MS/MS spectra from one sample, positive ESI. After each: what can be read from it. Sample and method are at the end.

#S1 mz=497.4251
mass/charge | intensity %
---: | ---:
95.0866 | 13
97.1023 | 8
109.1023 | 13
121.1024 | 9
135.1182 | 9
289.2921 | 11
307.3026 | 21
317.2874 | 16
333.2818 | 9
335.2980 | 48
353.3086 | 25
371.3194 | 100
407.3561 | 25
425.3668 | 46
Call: Tentative formulas, best first: C30H57O5+ (score 0.84, explains 91%). The first would be C30H56O5 as [M+H]+. Assuming C30H57O5+: peaks explained: 425.3668 C26H49O4+, 407.3561 C26H47O3+, 371.3194 C22H43O4+, 353.3086 C22H41O3+, 335.2980 C22H39O2+, 307.3026 C21H39O+, 289.2921 C21H37+, 135.1182 C10H15+, 121.1024 C9H13+, 109.1023 C8H13+, 97.1023 C7H13+, 95.0866 C7H11+. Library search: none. Eluted at 2790 s.

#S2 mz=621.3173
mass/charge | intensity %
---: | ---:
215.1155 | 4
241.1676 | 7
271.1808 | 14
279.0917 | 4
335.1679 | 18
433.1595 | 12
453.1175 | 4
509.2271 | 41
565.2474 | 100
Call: C33H51O7P2+; most likely C33H50O7P2 as [M+H]+. No structure assigned. Likely class: Benzene and substituted derivatives. This scan alone may not settle the call. (p = 0.89). Eluted at 2793 s.
Peak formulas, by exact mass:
  565.2474 = C29H43O7P2+ (loss of C4H8)
  509.2271 = C26H39O6P2+
  433.1595 = C19H31O7P2+
Possible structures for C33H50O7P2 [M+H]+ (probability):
  CC(C)(C)c1ccc(OP2OCC3(CO2)COP(=O)(Oc2ccc(C(C)(C)C)cc2C(C)(C)C)OC3)c(C(C)(C)C)c1: 0.29
  CC(C)(C)c1ccc(OP2(=O)OCC3(CO2)COP(=O)(c2ccc(C(C)(C)C)cc2C(C)(C)C)OC3)c(C(C)(C)C)c1 (in silico): 0.03
  other: 0.68

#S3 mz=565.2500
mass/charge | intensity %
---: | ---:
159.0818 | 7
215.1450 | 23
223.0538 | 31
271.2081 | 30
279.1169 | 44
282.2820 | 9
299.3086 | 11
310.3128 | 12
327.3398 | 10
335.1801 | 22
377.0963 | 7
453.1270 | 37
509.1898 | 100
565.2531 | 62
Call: Best ion formula, uncertain: C29H43O7P2+. (p = 0.58). Eluted at 2794 s.
Peak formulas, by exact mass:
  565.2531 = C29H43O7P2+ precursor
  509.1898 = C25H35O7P2+ (loss of C4H8)
  453.1270 = C21H27O7P2+
  377.0963 = C15H23O7P2+
  271.2081 = C19H27O+
  215.1450 = C15H19O+
  159.0818 = C11H11O+

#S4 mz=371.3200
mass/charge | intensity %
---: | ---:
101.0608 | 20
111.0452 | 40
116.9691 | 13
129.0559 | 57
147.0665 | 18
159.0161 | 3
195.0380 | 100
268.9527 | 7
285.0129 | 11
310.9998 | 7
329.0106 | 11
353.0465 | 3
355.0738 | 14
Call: The ion is C22H43O4+. Much of the strong signal is not assigned to this ion. Eluted at 2795 s.

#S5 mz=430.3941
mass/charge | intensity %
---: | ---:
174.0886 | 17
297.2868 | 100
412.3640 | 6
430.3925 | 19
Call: The ion is C25H52NO4+. This scan alone may not settle the call. Eluted at 2808 s.

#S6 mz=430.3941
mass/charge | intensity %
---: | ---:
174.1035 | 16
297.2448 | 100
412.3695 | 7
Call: The ion is C25H52NO4+. This scan alone may not settle the call. Much of the strong signal is not assigned to this ion. Eluted at 2809 s.

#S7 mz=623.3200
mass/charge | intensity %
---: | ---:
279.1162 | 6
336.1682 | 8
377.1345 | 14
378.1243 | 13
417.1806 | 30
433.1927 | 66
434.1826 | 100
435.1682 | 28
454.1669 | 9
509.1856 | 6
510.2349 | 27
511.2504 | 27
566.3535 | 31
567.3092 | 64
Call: Best ion formula, uncertain: C33H51O7P2+. What was isolated is the M+2 isotope of that ion. (p = 0.60). Eluted at 2812 s.

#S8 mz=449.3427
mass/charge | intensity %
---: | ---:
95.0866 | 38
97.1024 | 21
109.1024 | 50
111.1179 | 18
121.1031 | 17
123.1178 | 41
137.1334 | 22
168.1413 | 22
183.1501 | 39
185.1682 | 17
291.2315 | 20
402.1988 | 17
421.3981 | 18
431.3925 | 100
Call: Best ion formula, uncertain: C26H45N2O4+. This scan alone may not settle the call. (p = 0.75). Eluted at 2839 s.
Peak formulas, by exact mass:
  185.1682 = C10H21N2O+
  183.1501 = C10H19N2O+
  168.1413 = C10H18NO+
  137.1334 = C10H17+
  123.1178 = C9H15+
  121.1031 = C9H13+
  111.1179 = C8H15+
  109.1024 = C8H13+
  97.1024 = C7H13+
  95.0866 = C7H11+

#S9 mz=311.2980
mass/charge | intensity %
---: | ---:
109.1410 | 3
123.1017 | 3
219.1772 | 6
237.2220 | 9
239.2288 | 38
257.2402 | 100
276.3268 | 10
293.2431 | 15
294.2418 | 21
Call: The ion is C20H39O2+. This scan alone may not settle the call. Much of the strong signal is not assigned to this ion. Eluted at 2844 s.

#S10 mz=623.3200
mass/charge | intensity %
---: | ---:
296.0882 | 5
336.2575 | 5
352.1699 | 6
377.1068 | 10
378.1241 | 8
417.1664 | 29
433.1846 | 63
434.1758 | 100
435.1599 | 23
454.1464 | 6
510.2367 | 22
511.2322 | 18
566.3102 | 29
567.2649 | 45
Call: Best ion formula, uncertain: C33H51O7P2+. What was isolated is the M+2 isotope of that ion. Eluted at 2874 s.

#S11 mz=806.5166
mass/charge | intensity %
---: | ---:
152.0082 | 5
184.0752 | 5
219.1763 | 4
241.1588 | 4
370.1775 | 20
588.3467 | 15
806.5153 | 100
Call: Tentatively CC(C)Cc1cc(Cn2c(=O)n(Cc3cc(CC(C)C)c(O)c(C(C)(C)C)c3)c(=O)n(Cc3cc(CC(C)C)c(O)c(C(C)(C)C)c3)c2=O)cc(C(C)(C)C)c1O or a related isomer (C48H69N3O6, [M+Na]+). Likely class: Benzene and substituted derivatives. (p = 0.51). Eluted at 2892 s.
Peak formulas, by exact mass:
  806.5153 = C48H69N3NaO6+ precursor
  152.0082 = C3H3N3NaO3+
Possible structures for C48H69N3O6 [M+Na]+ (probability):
  Irganox 3114, CC(C)(C)c1cc(Cn2c(=O)n(Cc3cc(C(C)(C)C)c(O)c(C(C)(C)C)c3)c(=O)n(Cc3cc(C(C)(C)C)c(O)c(C(C)(C)C)c3)c2=O)cc(C(C)(C)C)c1O: 0.30
  CC(C)Cc1cc(Cn2c(=O)n(Cc3cc(CC(C)C)c(O)c(C(C)(C)C)c3)c(=O)n(Cc3cc(CC(C)C)c(O)c(C(C)(C)C)c3)c2=O)cc(C(C)(C)C)c1O: 0.03
  other: 0.67

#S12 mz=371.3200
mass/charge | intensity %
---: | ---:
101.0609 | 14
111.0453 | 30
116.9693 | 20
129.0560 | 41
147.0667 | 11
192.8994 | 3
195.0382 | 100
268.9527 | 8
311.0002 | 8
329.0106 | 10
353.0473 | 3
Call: The ion is C22H43O4+. Much of the strong signal is not assigned to this ion. Eluted at 2904 s.

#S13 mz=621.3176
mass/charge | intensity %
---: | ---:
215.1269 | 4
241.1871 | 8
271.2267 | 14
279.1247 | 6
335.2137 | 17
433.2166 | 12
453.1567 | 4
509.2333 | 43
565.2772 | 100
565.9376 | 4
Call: The ion is C33H51O7P2+. This scan alone may not settle the call. Eluted at 2914 s.

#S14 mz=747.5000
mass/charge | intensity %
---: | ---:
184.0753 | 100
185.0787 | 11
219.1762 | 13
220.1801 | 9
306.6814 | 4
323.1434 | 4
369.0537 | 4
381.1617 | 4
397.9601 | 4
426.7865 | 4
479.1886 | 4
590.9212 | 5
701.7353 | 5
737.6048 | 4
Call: Tentative formulas, best first: C41H73NaO8P+ (score 0.11, explains 64%). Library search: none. Eluted at 2928 s.

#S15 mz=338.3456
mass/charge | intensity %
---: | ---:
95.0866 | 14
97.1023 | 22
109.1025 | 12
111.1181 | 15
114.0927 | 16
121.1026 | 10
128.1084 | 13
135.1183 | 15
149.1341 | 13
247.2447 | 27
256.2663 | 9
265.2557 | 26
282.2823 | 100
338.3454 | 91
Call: C22H44NO+; most likely C22H43NO as [M+H]+. No structure assigned. (p = 0.95). Eluted at 2933 s.
Peak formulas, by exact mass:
  338.3454 = C22H44NO+ precursor
  282.2823 = C18H36NO+ (loss of C4H8)
  265.2557 = C18H33O+ (loss of C4H11N)
  256.2663 = C16H34NO+ (loss of C6H10)
  149.1341 = C11H17+
  135.1183 = C10H15+
  128.1084 = C7H14NO+
  121.1026 = C9H13+
  114.0927 = C6H12NO+
  111.1181 = C8H15+
  109.1025 = C8H13+
  97.1023 = C7H13+
  95.0866 = C7H11+
Possible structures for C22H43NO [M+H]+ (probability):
  N-tert-butyloctadec-9-enamide, CCCCCCCCC=CCCCCCCCC(=O)NC(C)(C)C: 0.12
  other: 0.88

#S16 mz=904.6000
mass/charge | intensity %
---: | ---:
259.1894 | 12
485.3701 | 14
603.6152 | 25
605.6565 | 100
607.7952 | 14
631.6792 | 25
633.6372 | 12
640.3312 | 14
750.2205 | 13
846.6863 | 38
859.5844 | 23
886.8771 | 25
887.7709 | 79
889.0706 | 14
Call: Best ion formula, uncertain: C47H87NO13P+. Eluted at 2938 s.

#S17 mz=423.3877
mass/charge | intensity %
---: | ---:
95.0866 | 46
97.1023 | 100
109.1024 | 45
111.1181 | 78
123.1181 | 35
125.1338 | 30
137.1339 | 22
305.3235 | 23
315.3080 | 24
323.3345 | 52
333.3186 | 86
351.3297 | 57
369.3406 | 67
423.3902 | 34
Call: Best ion formula, uncertain: C27H51O3+. (p = 0.81). Eluted at 2943 s.
Peak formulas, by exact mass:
  423.3902 = C27H51O3+ precursor
  369.3406 = C23H45O3+ (loss of C4H6)
  351.3297 = C23H43O2+ (loss of C4H8O)
  333.3186 = C23H41O+ (loss of C4H10O2)
  323.3345 = C22H43O+
  305.3235 = C22H41+
  137.1339 = C10H17+
  125.1338 = C9H17+
  123.1181 = C9H15+
  111.1181 = C8H15+
  109.1024 = C8H13+
  97.1023 = C7H13+
  95.0866 = C7H11+

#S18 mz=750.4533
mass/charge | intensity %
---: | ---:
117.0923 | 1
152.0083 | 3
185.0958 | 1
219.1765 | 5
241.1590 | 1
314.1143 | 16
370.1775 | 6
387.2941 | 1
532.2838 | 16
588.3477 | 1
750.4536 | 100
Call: C44H61N3NaO6+; most likely C44H61N3O6 as [M+Na]+. No structure assigned. (p = 0.86). Eluted at 2944 s.
Peak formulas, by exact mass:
  750.4536 = C44H61N3NaO6+ precursor
  152.0083 = C3H3N3NaO3+
Possible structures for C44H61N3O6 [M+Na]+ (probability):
  CC(C)(C)c1cc(Cn2c(=O)n(Cc3cc(C(C)(C)C)c(O)c(C(C)(C)C)c3)c(=O)n(Cc3cc(C(C)(C)C)c(O)c(C(C)(C)C)c3)c2=O)ccc1O: 0.24
  CCCCc1cc(O)ccc1Cn1c(=O)n(Cc2cc(CCCC)c(O)c(CCCC)c2)c(=O)n(Cc2cc(CCCC)c(O)c(CCCC)c2)c1=O: 0.03
  other: 0.73

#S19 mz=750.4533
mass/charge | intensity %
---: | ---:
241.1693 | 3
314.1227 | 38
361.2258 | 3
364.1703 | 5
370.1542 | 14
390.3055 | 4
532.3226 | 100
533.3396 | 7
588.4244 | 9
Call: C44H61N3NaO6+; most likely C44H61N3O6 as [M+Na]+. No structure assigned. This scan alone may not settle the call. (p = 0.80). Eluted at 2945 s.
Peak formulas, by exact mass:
  370.1542 = C21H21N3NaO2+
  314.1227 = C21H16NO2+
Possible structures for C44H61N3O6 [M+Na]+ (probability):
  CC(C)(C)c1cc(Cn2c(=O)n(Cc3cc(C(C)(C)C)c(O)c(C(C)(C)C)c3)c(=O)n(Cc3cc(C(C)(C)C)c(O)c(C(C)(C)C)c3)c2=O)ccc1O: 0.17
  other: 0.83

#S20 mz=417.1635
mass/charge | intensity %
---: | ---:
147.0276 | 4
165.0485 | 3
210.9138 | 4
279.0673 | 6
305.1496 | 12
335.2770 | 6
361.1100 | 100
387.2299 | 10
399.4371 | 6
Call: The ion is C19H31O6P2+. This scan alone may not settle the call. Eluted at 2961 s.

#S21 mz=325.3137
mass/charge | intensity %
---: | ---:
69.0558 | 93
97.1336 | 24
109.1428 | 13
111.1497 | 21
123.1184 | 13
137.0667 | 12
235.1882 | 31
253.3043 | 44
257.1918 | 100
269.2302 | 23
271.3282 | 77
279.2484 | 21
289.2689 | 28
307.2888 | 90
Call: The ion is C21H41O2+. This scan alone may not settle the call. Much of the strong signal is not assigned to this ion. Eluted at 2978 s.

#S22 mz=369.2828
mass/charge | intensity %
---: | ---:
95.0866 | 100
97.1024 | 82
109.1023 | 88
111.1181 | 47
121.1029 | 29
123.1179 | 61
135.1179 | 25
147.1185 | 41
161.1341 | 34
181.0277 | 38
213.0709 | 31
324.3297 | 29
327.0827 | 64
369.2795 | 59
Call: Low-mass fragments fit 111.1181 C8H15+, 97.1024 C7H13+. Tentative formulas, best first: C25H37O2+ (score 0.22, explains 76%). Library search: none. Eluted at 3011 s.

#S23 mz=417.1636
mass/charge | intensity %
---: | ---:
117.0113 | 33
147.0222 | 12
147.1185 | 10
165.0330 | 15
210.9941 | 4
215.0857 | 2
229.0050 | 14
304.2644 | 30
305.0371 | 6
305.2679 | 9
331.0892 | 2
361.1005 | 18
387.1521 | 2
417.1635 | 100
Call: Tentatively CC(C)(C)c1ccc(OP2OCC3(COP(O)OC3)CO2)c(C(C)(C)C)c1 or a related isomer (C19H30O6P2, [M+H]+). (p = 0.52). Eluted at 3021 s.
Peak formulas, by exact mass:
  417.1635 = C19H31O6P2+ precursor
  387.1521 = C18H29O5P2+ (loss of CH2O)
  361.1005 = C15H23O6P2+ (loss of C4H8)
  331.0892 = C14H21O5P2+ (loss of C5H10O)
  305.0371 = C11H15O6P2+
  147.1185 = C11H15+
  147.0222 = C5H8O3P+
Possible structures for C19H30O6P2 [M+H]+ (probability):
  CC(C)(C)c1ccc(OP2OCC3(COP(O)OC3)CO2)c(C(C)(C)C)c1: 0.34
  CC(C)(C)c1cccc(C(C)(C)C)c1OP1OCC2(COP(O)OC2)CO1 (in silico): 0.03
  other: 0.63

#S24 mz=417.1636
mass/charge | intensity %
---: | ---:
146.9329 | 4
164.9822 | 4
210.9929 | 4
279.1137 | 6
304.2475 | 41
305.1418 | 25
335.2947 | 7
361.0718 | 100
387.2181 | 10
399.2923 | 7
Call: The ion is C19H31O6P2+. This scan alone may not settle the call. Much of the strong signal is not assigned to this ion. Eluted at 3022 s.

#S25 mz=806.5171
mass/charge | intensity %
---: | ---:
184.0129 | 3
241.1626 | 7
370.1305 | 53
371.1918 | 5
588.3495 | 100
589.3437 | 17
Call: C48H69N3NaO6+; most likely C48H69N3O6 as [M+Na]+. No structure assigned. Likely class: Benzene and substituted derivatives. This scan alone may not settle the call. (p = 0.75). Eluted at 3057 s.
Peak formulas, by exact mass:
  589.3437 = C37H46N2NaO3+
  371.1918 = C22H27O5+
  241.1626 = C17H21O+
Possible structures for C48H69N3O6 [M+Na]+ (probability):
  Irganox 3114, CC(C)(C)c1cc(Cn2c(=O)n(Cc3cc(C(C)(C)C)c(O)c(C(C)(C)C)c3)c(=O)n(Cc3cc(C(C)(C)C)c(O)c(C(C)(C)C)c3)c2=O)cc(C(C)(C)C)c1O: 0.30
  other: 0.70

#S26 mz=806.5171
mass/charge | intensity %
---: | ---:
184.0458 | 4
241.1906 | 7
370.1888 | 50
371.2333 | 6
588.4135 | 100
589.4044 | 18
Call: C48H69N3NaO6+; most likely C48H69N3O6 as [M+Na]+. No structure assigned. Likely class: Benzene and substituted derivatives. This scan alone may not settle the call. (p = 0.74). Eluted at 3058 s.
Peak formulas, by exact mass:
  241.1906 = C11H26N2NaO2+
Possible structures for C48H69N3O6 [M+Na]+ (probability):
  Irganox 3114, CC(C)(C)c1cc(Cn2c(=O)n(Cc3cc(C(C)(C)C)c(O)c(C(C)(C)C)c3)c(=O)n(Cc3cc(C(C)(C)C)c(O)c(C(C)(C)C)c3)c2=O)cc(C(C)(C)C)c1O: 0.30
  other: 0.70

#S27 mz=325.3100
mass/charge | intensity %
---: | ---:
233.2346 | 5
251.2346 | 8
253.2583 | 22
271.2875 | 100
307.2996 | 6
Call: The ion is C21H41O2+. This scan alone may not settle the call. Much of the strong signal is not assigned to this ion. Eluted at 3067 s.

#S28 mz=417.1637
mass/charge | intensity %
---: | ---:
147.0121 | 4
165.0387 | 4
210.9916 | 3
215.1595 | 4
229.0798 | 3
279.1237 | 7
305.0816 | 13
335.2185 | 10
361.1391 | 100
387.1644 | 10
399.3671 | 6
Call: Tentatively CC(C)(C)c1ccc(OP2OCC3(COP(O)OC3)CO2)c(C(C)(C)C)c1 (C19H30O6P2, [M+H]+). This scan alone may not settle the call. (p = 0.52). Eluted at 3081 s.
Peak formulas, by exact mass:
  361.1391 = C16H27O5P2+ (loss of C3H4O)
Possible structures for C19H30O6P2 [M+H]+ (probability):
  CC(C)(C)c1ccc(OP2OCC3(COP(O)OC3)CO2)c(C(C)(C)C)c1: 0.52
  other: 0.48

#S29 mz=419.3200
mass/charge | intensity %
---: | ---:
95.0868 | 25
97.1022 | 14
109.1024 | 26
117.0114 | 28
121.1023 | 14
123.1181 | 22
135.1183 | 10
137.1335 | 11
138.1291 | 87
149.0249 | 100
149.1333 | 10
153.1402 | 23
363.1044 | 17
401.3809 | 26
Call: C26H43O4+; most likely C26H42O4 as [M+H]+. No structure assigned. Likely class: Benzene and substituted derivatives. This scan alone may not settle the call. (p = 0.79). Eluted at 3083 s.
Peak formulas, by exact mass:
  149.1333 = C11H17+
  149.0249 = C8H5O3+
  137.1335 = C10H17+
  135.1183 = C10H15+
  123.1181 = C9H15+
  121.1023 = C9H13+
  109.1024 = C8H13+
  97.1022 = C7H13+
  95.0868 = C7H11+
Possible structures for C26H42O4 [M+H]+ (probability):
  Diisononyl phthalate, CC(C)CCCCCCOC(=O)c1ccccc1C(=O)OCCCCCCC(C)C: 0.12
  Octyl decyl phthalate, CCCCCCCCCCOC(=O)c1ccccc1C(=O)OCCCCCCCC: 0.04
  Dinonyl phthalate, CCCCCCCCCOC(=O)c1ccccc1C(=O)OCCCCCCCCC: 0.04
  bis(2-ethylheptyl) benzene-1,2-dicarboxylate, CCCCCC(CC)COC(=O)c1ccccc1C(=O)OCC(CC)CCCCC: 0.03
  other: 0.77

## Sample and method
Sample origin: Mus musculus
MS platform: LTQ Orbitrap Velos
Study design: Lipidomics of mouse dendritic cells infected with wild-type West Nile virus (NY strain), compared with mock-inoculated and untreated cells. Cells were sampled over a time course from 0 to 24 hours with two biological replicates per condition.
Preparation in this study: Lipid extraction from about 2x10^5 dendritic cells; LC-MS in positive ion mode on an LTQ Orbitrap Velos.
Treatment: West Nile virus wild type (WNV-NY)
Time: 4 h
Method: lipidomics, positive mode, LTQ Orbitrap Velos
Material: dendritic cells
Title: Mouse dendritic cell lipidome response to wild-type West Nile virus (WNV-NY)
Tags: omics, proteomics, West Nile virus
